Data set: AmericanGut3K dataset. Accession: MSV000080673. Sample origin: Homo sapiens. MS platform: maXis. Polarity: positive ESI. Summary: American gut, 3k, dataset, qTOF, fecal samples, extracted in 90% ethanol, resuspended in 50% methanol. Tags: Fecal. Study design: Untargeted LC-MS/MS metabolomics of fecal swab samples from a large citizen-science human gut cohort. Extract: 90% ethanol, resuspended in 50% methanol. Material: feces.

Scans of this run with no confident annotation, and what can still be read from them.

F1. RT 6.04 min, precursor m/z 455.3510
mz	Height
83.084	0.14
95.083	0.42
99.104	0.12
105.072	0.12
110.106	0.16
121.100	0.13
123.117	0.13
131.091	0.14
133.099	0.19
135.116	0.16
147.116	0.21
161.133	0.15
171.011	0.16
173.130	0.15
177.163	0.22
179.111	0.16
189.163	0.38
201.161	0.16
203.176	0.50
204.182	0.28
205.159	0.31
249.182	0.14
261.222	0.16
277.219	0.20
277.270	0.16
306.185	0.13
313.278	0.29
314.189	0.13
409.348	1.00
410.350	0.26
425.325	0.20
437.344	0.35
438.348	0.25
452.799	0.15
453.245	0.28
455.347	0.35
Ion formula C30H47O3+; adduct and structure open.

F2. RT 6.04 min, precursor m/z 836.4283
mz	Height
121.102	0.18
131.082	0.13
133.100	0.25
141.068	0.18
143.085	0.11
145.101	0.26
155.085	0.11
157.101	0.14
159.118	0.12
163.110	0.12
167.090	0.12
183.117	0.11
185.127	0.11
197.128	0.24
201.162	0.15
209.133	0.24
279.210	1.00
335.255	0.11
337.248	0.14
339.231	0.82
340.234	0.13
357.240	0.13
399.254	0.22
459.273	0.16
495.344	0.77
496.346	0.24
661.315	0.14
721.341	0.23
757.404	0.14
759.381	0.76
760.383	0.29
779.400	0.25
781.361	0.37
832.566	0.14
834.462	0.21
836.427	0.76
Fragments with one fitting formula: 157.101 C12H13+, 155.085 C12H11+, 145.101 C11H13+, 143.085 C11H11+. Formula: undetermined. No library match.

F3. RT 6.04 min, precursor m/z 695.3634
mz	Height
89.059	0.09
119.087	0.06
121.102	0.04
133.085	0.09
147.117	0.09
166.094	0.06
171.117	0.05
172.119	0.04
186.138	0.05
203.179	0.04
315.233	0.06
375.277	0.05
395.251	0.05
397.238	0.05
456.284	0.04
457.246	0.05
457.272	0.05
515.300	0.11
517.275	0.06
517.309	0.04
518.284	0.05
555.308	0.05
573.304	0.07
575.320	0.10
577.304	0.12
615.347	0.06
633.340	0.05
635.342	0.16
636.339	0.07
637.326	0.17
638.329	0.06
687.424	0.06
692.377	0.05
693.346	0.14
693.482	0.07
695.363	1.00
Tentative composition C36H55O13+. A better scan would help confirm this.

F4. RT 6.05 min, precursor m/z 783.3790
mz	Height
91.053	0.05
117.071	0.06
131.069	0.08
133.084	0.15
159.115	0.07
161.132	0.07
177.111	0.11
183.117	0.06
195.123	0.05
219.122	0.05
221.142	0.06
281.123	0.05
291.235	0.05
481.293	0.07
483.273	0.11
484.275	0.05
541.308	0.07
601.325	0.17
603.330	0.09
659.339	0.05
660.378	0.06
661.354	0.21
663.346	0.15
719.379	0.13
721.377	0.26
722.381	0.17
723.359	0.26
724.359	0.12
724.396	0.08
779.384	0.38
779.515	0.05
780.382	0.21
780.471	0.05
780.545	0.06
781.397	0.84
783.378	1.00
Mass differences fit C2H4O2 to 723.359. Fragments with one fitting formula: 161.132 C12H17+. Formula: undetermined. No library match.

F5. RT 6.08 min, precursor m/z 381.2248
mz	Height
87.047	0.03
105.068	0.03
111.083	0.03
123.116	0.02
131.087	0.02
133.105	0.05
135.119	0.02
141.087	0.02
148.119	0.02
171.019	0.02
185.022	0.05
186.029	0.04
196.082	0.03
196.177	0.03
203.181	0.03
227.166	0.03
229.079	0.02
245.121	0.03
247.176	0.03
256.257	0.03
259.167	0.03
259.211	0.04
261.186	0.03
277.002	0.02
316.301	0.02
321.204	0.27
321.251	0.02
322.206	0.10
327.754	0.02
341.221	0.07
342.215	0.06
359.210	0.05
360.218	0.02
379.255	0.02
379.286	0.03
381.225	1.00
Tentative composition C19H34NaO6+.

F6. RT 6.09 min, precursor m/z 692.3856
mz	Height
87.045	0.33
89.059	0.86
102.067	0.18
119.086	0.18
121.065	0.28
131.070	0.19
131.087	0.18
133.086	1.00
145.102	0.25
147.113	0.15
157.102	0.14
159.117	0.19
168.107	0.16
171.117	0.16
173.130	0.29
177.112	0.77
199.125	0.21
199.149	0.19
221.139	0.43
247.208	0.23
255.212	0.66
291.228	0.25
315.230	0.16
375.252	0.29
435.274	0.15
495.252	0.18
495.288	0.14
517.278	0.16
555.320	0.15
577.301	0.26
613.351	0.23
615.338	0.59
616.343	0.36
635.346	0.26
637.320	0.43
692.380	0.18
Tentative composition C33H58NO14+. A better scan would help confirm this.
Fragment ions: m/z 87.045 C4H7O2+ | m/z 89.059 C4H9O2+ | m/z 119.086 C9H11+ | m/z 121.065 C8H9O+ | m/z 131.070 C6H11O3+ | m/z 159.117 C12H15+ | m/z 171.117 C13H15+ | m/z 199.149 C15H19+ | m/z 221.139 C13H19NO2+• | m/z 315.230 C21H31O2+ | m/z 375.252 C23H35O4+ | m/z 435.274 C25H39O6+ | m/z 555.320 C32H45NO7+• | m/z 577.301 C31H45O10+ | m/z 615.338 C31H51O12+ | m/z 616.343 C31H52O12+• | m/z 635.346 C30H53NO13+• | m/z 692.380 C33H58NO14+ precursor

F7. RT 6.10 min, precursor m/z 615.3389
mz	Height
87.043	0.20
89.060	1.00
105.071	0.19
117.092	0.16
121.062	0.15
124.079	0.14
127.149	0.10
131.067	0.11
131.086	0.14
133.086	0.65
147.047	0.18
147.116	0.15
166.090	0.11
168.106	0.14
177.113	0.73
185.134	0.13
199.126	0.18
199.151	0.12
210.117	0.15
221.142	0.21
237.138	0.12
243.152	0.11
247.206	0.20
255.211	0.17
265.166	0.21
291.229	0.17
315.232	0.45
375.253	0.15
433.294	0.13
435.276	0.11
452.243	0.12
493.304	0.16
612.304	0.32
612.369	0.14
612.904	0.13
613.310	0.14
Tentative composition C31H51O12+. A better scan would help confirm this.
Fragment ions: m/z 87.043 C4H7O2+ | m/z 89.060 C4H9O2+ | m/z 127.149 C9H19+ | m/z 131.086 C10H11+ | m/z 147.116 C11H15+ | m/z 247.206 C17H27O+ | m/z 255.211 C19H27+ | m/z 315.232 C21H31O2+ | m/z 375.253 C23H35O4+ | m/z 433.294 C26H41O5+

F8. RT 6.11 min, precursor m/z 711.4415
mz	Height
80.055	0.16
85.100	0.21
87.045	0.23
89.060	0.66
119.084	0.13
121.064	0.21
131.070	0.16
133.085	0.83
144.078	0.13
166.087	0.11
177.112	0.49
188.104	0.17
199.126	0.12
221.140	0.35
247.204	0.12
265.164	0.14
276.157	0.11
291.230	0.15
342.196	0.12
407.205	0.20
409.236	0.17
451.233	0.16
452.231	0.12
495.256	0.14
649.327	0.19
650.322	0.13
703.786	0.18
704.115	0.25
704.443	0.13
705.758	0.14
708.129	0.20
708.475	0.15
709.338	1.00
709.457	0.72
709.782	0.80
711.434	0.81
Fragments with one fitting formula: 131.070 C6H11O3+, 89.060 C4H9O2+, 87.045 C4H7O2+, 85.100 C6H13+. Often a marker: 89.060 (polyethylene glycol unit); isomers are possible. Formula: undetermined. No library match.

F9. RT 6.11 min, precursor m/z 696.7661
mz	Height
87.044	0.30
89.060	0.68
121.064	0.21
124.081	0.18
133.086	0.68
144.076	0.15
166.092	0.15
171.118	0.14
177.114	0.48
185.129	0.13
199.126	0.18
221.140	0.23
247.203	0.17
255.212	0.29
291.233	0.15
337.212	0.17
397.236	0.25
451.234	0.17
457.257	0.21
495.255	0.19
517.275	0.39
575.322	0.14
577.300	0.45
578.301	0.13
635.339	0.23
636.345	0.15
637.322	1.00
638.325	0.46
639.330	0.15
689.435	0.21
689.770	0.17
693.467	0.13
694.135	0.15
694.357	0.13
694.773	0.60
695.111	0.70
Fragments with one fitting formula: 89.060 C4H9O2+, 87.044 C4H7O2+. Often a marker: 89.060 (polyethylene glycol unit); isomers are possible. Formula: undetermined. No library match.

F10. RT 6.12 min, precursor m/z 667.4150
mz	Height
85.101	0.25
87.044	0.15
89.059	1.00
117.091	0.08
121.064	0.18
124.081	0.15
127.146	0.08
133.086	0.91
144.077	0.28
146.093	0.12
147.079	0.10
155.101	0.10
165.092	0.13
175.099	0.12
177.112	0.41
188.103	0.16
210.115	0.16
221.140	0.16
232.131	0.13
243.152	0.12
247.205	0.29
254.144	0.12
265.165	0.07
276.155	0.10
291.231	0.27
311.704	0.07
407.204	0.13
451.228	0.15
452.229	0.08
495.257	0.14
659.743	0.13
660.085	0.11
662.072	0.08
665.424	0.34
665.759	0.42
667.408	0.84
Fragments with one fitting formula: 89.059 C4H9O2+, 87.044 C4H7O2+, 85.101 C6H13+. Often a marker: 89.059 (polyethylene glycol unit); isomers are possible. Formula: undetermined. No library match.

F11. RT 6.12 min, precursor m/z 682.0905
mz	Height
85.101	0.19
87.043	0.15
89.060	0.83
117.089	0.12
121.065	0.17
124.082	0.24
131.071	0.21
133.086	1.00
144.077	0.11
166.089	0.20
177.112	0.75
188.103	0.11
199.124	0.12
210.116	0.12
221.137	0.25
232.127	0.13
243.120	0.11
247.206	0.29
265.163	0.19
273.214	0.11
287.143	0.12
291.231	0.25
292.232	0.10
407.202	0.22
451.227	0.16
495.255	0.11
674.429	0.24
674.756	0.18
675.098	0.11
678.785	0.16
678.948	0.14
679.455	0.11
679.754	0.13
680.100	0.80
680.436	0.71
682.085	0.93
Fragments with one fitting formula: 89.060 C4H9O2+, 87.043 C4H7O2+, 85.101 C6H13+. Often a marker: 89.060 (polyethylene glycol unit); isomers are possible. Formula: undetermined. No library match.

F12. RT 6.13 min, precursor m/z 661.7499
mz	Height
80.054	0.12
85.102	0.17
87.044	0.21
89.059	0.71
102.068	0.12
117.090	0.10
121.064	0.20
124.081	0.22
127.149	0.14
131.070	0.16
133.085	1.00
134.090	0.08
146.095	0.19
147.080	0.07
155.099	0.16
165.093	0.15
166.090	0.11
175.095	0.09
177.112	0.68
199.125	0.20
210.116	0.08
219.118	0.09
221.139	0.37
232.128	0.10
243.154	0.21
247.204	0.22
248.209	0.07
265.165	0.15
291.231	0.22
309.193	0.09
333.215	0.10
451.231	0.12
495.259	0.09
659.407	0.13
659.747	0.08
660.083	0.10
Fragments with one fitting formula: 127.149 C9H19+, 89.059 C4H9O2+, 87.044 C4H7O2+. Often a marker: 89.059 (polyethylene glycol unit); isomers are possible. Formula: undetermined. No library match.

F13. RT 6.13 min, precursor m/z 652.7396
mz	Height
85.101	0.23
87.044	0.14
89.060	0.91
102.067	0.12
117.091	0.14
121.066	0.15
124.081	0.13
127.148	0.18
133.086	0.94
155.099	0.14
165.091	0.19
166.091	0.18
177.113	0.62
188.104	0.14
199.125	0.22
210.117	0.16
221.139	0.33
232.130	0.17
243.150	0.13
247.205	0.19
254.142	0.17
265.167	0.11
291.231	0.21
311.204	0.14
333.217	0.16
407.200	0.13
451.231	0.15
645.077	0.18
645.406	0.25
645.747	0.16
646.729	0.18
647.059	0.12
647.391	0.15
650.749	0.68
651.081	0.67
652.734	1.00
Fragments with one fitting formula: 127.148 C9H19+, 117.091 C6H13O2+, 89.060 C4H9O2+, 87.044 C4H7O2+, 85.101 C6H13+. Often a marker: 89.060 (polyethylene glycol unit); isomers are possible. Formula: undetermined. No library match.

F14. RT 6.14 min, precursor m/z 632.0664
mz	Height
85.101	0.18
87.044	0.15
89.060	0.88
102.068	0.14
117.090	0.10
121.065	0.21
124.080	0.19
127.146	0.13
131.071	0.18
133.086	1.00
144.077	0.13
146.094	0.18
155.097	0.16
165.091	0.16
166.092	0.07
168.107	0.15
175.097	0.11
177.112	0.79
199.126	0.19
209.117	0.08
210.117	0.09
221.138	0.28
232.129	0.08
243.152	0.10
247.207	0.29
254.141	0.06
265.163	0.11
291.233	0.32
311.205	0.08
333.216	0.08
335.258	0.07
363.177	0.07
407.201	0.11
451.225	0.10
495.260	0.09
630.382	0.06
Fragments with one fitting formula: 131.071 C6H11O3+, 89.060 C4H9O2+, 87.044 C4H7O2+, 85.101 C6H13+. Often a marker: 89.060 (polyethylene glycol unit); isomers are possible. Formula: undetermined. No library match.

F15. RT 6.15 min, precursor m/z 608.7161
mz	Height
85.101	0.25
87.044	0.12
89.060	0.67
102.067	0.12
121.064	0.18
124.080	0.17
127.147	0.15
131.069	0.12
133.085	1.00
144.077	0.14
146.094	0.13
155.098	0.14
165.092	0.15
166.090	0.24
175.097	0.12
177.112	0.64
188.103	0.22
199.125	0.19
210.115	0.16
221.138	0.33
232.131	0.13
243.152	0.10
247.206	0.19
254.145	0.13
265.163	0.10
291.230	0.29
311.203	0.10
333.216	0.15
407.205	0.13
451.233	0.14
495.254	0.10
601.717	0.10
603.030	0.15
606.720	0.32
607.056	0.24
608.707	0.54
Fragments with one fitting formula: 165.092 C10H13O2+, 127.147 C9H19+, 89.060 C4H9O2+, 87.044 C4H7O2+, 85.101 C6H13+. Often a marker: 89.060 (polyethylene glycol unit); isomers are possible. Formula: undetermined. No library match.

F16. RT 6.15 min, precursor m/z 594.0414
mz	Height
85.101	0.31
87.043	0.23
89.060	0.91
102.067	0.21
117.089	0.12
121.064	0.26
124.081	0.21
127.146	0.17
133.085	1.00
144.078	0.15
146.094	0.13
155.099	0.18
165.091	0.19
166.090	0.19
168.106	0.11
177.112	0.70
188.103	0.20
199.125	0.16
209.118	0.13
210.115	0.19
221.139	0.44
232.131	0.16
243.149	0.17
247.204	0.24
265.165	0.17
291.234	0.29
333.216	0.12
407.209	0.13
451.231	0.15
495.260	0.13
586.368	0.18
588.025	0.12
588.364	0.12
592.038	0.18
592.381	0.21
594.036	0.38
Fragments with one fitting formula: 89.060 C4H9O2+, 87.043 C4H7O2+, 85.101 C6H13+. Often a marker: 89.060 (polyethylene glycol unit); isomers are possible. Formula: undetermined. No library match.
